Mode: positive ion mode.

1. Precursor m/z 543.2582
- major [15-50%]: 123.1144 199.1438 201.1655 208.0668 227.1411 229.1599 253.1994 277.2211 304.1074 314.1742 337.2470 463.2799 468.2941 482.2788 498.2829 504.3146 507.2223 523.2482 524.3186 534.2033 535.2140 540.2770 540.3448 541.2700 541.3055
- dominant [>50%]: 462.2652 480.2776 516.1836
Losses from the precursor: HF to 523.2482. Retention time: 4.6 min.

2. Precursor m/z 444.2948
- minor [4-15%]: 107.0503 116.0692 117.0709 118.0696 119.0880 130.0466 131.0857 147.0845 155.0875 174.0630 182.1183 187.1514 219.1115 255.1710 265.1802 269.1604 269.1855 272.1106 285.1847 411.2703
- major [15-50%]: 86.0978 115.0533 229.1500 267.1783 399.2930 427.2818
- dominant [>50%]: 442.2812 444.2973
By mass alone: 131.0857 C10H11+, 116.0692 C5H10NO2+, 86.0978 C5H12N+. Retention time: 4.6 min.

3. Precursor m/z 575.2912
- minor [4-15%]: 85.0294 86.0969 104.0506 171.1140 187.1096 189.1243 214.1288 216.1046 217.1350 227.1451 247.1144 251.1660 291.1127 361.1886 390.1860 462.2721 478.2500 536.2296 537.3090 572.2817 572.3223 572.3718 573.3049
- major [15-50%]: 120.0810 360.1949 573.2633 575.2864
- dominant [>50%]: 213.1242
By mass alone: 120.0810 C8H10N+, 85.0294 C4H5O2+. Retention time: 4.8 min.

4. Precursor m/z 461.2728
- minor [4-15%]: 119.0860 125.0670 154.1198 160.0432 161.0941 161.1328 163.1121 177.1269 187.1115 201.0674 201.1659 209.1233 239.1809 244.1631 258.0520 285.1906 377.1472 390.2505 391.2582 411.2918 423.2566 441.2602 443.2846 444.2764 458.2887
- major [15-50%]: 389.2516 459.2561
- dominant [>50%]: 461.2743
Ion formula probably C21H42NaO9+. This ion alone may not settle the call. Retention time: 4.8 min.

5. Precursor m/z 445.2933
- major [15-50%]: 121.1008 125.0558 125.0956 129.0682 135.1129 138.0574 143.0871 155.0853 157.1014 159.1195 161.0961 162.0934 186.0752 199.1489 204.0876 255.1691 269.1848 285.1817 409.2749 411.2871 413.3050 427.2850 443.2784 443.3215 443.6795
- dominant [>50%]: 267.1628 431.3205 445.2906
Losses from the precursor: H2O to 427.2850, 2 H2O to 409.2749. By mass alone: 157.1014 C12H13+. Retention time: 4.9 min.

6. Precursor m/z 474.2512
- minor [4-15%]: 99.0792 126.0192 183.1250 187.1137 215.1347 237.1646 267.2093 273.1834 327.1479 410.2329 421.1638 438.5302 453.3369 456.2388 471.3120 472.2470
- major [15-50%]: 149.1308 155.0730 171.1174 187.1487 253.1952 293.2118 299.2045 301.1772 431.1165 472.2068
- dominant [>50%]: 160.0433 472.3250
Losses from the precursor: H2O to 456.2388, CH2O2 + H2O to 410.2329. By mass alone: 126.0192 C5H4NO3+. Retention time: 4.9 min.

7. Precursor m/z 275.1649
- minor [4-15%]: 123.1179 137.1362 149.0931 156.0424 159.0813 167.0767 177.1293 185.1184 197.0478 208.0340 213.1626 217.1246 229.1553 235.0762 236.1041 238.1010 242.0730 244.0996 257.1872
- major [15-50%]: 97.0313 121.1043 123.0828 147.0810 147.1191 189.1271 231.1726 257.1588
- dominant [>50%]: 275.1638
Ion formula probably C17H23O3+. Retention time: 5.0 min.

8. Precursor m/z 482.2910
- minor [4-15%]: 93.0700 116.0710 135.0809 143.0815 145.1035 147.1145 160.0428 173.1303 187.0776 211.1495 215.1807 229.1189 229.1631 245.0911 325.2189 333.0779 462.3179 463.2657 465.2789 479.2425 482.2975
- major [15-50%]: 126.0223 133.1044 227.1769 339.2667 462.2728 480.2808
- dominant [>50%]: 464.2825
Losses from the precursor: H2O to 464.2825. By mass alone: 116.0710 C5H10NO2+. Retention time: 5.0 min.

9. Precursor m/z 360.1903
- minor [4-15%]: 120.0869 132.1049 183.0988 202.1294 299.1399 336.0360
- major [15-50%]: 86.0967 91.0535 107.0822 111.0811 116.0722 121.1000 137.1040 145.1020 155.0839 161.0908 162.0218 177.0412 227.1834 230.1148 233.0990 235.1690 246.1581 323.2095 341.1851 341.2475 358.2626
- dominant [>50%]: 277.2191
By mass alone: 161.0908 C6H13N2O3+, 116.0722 C5H10NO2+, 86.0967 C5H12N+. Retention time: 5.0 min.

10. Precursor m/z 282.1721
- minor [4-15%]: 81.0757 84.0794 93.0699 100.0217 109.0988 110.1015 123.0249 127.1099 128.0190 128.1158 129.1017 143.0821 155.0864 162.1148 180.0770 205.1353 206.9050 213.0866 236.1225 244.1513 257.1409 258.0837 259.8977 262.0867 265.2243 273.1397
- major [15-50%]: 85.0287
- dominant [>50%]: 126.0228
By mass alone: 85.0287 C4H5O2+, 84.0794 C5H10N+. Retention time: 5.1 min.

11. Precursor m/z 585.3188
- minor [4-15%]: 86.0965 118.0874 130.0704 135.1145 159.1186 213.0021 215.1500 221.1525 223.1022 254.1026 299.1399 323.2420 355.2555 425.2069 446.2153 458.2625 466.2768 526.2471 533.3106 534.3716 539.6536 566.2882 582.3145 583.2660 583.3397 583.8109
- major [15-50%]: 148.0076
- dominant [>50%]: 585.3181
Losses from the precursor: C3H9N to 526.2471. By mass alone: 118.0874 C5H12NO2+, 86.0965 C5H12N+. Retention time: 5.1 min.

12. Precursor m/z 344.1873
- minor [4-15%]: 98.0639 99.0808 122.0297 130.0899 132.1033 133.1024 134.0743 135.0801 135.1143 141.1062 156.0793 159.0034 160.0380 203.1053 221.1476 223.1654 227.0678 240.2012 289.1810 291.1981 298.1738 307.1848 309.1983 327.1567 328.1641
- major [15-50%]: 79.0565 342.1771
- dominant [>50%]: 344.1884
Ion formula probably C17H30NO4S+. A better scan would help confirm this. Retention time: 5.2 min.

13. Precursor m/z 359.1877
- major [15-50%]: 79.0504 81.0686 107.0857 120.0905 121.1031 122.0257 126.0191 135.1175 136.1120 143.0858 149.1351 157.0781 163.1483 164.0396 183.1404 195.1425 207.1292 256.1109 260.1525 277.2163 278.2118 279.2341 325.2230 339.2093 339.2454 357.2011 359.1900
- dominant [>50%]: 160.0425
By mass alone: 143.0858 C11H11+, 135.1175 C10H15+, 126.0191 C5H4NO3+, 107.0857 C8H11+. Retention time: 5.3 min.

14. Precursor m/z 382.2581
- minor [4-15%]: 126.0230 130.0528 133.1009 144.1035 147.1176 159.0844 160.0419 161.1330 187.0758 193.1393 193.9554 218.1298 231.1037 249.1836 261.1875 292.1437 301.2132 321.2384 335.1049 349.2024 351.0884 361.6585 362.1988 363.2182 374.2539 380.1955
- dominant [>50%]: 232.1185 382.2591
Ion formula probably C21H36NO5+. A better scan would help confirm this. Retention time: 5.3 min.
Fragment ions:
- 133.1009 C10H13+
- 144.1035 C7H14NO2+
- 147.1176 C11H15+
- 161.1330 C12H17+
- 187.0758 C12H11O2+
- 232.1185 C10H18NO5+
- 249.1836 C16H25O2+
- 261.1875 C17H25O2+
- 301.2132 C20H29O2+
- 382.2591 precursor

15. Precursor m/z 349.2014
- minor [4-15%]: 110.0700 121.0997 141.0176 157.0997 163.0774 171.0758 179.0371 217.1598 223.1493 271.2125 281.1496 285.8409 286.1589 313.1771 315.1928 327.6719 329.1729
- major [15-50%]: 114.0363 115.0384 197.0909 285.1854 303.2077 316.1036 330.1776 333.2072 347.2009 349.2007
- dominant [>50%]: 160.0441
Composition C20H29O5+; not identified further. A better scan would help confirm this. Much of the strong signal is not assigned to this ion. Retention time: 5.4 min.

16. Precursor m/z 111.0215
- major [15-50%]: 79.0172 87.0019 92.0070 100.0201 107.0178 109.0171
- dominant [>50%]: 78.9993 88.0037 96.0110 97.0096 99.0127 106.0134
Ion formula probably C2H8O3P+. Much of the strong signal is not assigned to this ion. Retention time: 5.4 min.

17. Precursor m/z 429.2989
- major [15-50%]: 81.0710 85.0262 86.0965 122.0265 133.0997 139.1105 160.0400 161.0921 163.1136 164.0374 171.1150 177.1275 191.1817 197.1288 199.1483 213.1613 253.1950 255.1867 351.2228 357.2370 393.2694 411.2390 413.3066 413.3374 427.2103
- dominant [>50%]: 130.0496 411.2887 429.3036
Losses from the precursor: H2O to 411.2887. By mass alone: 86.0965 C5H12N+, 81.0710 C6H9+. Retention time: 5.5 min.

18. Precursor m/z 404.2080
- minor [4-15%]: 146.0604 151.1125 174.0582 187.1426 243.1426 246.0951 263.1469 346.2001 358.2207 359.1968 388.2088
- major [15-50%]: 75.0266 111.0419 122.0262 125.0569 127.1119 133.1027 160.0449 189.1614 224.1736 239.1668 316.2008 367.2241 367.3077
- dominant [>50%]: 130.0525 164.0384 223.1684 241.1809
Ion formula probably C19H34NO6S+. A better scan would help confirm this. Retention time: 5.5 min.
Fragment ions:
- 75.0266 C3H7S+
- 122.0262 C3H8NO2S+
- 127.1119 C8H15O+
- 146.0604 C9H8NO+
- 151.1125 C10H15O+
- 164.0384 C5H10NO3S+
- 174.0582 C7H12NO2S+
- 223.1684 C14H23O2+
- 241.1809 C14H25O3+
- 243.1426 C13H23O2S+
- 246.0951 C10H16NO6+
- 358.2207 C18H32NO6+

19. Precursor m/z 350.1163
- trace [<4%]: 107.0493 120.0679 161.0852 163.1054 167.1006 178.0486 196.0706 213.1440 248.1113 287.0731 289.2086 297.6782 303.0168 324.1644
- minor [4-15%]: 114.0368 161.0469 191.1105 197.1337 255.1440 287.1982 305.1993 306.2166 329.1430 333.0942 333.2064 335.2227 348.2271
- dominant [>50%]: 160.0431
[M+H]+ of C16H19N3O4S; a weak lead is Ampicillin, CC1(C)SC2C(NC(=O)C(N)c3ccccc3)C(=O)N2C1C(=O)O or something close to it. Retention time: 5.6 min.
Fragment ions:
- 114.0368 C5H8NS+
- 160.0431 C6H10NO2S+
- 197.1337 C15H17+
Candidates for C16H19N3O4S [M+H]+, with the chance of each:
- Ampicillin, CC1(C)SC2C(NC(=O)C(N)c3ccccc3)C(=O)N2C1C(=O)O: 0.57
- not listed: 0.43

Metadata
Organism or sample type: Mus musculus
Acquired on: maXis
Genotype: Cd8a knockout
Strain: C57Bl/6
Antibiotics: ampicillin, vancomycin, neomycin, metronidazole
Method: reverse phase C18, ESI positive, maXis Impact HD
Extract: ethanol-water (9:1)
Health: NASH, obesity, HCC,CD8KO, ABX
Material: feces
Time: 11 months
Treatment: high-fat diet
Study: Steatohepatitis progresses to cancer via immunosuppression of HCC directed CD8+ T cells
Accession: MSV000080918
